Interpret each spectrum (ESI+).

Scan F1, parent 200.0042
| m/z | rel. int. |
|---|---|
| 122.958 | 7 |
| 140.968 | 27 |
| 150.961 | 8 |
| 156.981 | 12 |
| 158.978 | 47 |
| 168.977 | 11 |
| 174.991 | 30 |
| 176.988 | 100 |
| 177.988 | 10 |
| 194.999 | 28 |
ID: Likely inorganic or metal-containing ion. RT 12.5 min.

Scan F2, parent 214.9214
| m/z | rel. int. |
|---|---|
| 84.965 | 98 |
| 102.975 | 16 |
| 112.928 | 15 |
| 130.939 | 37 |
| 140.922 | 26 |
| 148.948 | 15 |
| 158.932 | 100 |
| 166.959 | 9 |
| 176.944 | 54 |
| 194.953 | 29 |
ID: Likely inorganic or metal-containing ion. RT 12.5 min.

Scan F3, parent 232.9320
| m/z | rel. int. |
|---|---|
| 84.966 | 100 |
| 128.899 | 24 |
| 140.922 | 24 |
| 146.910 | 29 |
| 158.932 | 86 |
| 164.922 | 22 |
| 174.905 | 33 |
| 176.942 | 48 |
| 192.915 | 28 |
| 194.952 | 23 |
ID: Likely inorganic or metal-containing ion. RT 12.5 min.

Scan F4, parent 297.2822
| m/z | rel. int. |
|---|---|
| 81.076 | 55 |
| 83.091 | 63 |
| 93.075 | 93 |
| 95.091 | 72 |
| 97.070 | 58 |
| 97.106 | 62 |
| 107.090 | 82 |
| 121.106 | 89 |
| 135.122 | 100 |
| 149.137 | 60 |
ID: The ion is C19H37O2+. This scan alone may not settle the call. Much of the strong signal is not assigned to this ion. RT 8.2 min.

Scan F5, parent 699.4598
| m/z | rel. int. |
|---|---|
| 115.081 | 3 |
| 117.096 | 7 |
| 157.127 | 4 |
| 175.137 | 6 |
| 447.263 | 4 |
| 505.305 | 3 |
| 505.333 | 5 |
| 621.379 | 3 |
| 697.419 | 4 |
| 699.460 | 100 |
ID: Unassigned. RT 8.6 min.

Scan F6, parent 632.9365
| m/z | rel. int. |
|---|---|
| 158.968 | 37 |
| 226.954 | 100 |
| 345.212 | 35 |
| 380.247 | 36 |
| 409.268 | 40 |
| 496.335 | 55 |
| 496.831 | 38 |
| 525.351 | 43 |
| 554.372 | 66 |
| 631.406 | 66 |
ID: Likely inorganic or metal-containing ion. This scan alone may not settle the call. RT 12.0 min.

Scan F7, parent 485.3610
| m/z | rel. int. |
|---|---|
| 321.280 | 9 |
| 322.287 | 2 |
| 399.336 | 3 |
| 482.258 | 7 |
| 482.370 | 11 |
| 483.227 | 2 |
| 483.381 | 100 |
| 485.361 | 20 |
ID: The ion is C29H50NaO4+. This ion alone may not settle the call. Much of the strong signal is not assigned to this ion. RT 8.1 min.

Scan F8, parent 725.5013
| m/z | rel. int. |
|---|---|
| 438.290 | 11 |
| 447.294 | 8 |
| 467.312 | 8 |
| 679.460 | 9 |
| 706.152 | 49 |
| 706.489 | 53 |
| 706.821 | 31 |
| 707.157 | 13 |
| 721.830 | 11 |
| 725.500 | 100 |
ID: Precursor loses C2H6O to 679.460. RT 11.6 min.

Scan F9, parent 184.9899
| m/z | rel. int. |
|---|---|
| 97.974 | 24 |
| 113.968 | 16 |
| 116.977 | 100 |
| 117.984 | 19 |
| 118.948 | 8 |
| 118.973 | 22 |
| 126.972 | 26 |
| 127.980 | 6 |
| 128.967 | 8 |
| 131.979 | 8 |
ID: Likely inorganic or metal-containing ion. RT 12.4 min.

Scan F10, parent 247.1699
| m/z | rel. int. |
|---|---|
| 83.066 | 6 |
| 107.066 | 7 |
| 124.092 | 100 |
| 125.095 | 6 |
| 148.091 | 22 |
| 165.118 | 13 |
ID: Best ion formula, uncertain: C12H19N6+. This scan alone may not settle the call. Much of the strong signal is not assigned to this ion. RT 12.2 min.

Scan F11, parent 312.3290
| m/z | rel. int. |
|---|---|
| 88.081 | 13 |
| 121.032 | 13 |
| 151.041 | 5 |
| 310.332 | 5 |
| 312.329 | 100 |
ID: The ion is C20H42NO+. This scan alone may not settle the call. RT 9.0 min.

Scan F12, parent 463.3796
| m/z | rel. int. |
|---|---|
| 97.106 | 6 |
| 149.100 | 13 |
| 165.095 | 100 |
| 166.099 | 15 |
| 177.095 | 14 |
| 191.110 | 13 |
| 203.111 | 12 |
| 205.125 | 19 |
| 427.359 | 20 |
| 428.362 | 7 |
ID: Best ion formula, uncertain: C29H51O4+. This ion alone may not settle the call. Much of the strong signal is not assigned to this ion. RT 8.3 min.

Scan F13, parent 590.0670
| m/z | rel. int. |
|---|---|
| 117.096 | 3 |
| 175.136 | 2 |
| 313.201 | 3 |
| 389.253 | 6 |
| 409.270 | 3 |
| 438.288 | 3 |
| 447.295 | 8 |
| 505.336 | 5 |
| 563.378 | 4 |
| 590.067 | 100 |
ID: Likely inorganic or metal-containing ion. This scan alone may not settle the call. RT 10.1 min.

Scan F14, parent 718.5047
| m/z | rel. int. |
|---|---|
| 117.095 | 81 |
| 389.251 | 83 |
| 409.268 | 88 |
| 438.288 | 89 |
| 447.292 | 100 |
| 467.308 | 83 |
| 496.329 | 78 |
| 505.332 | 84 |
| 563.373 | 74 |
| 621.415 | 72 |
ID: Ranked ion formulas (unconfirmed): C38H73NO9P+ (78% of fragment height). RT 11.8 min.

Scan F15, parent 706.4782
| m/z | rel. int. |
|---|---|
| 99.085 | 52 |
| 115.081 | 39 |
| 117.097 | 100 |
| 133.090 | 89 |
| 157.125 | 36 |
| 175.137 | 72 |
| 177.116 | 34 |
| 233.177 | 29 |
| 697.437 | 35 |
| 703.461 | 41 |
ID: Low-mass fragments fit 157.125 C9H17O2+. RT 9.0 min.

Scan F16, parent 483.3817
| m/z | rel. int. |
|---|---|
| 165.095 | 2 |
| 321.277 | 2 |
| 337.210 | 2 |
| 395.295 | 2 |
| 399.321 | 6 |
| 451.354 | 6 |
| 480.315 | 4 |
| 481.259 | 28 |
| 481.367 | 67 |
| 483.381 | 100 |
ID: Best ion formula, uncertain: C30H52NaO3+. This scan alone may not settle the call. RT 8.2 min.

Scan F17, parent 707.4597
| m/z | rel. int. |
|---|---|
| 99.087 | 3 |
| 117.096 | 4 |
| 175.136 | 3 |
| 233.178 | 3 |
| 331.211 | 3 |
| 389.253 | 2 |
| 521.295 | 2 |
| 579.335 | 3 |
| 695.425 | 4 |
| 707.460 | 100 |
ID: Best ion formula, uncertain: C34H68NaO13+. This scan alone may not settle the call. RT 8.2 min.

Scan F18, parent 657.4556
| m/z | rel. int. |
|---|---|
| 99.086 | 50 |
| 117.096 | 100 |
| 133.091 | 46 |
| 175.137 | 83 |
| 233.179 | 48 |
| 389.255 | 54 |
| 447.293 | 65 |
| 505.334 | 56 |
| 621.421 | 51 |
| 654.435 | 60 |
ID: Best ion formula, uncertain: C34H66NaO10+. The call may need more than this one scan. Much of the strong signal is not assigned to this ion. RT 9.6 min.

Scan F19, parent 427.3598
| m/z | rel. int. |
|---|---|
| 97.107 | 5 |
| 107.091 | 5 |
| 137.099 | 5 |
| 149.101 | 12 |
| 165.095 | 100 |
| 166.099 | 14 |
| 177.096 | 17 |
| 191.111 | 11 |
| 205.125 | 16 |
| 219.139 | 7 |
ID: The ion is C29H47O2+. This scan alone may not settle the call. Much of the strong signal is not assigned to this ion. RT 8.3 min.

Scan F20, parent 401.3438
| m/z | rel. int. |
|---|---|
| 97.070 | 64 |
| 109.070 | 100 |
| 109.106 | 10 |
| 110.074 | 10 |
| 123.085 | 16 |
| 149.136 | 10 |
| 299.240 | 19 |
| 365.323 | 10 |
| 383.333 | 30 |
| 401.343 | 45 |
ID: C27H45O2+; most likely C27H44O2 as [M+H]+. No structure assigned. Much of the strong signal is not assigned to this ion. RT 8.2 min.

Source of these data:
Sample origin: Mus musculus
MS platform: impact
Sample metadata: time: day 17 post-infection; latitude and longitude as deposited: 32.84 N, 117.26 W; infection phase: post; extract: 50% methanol; health: Chagas disease (infected); material: feces; method: LC-MS C18 positive ESI, maXis Impact; treatment: Trypanosoma cruzi infection (CL+Luc)
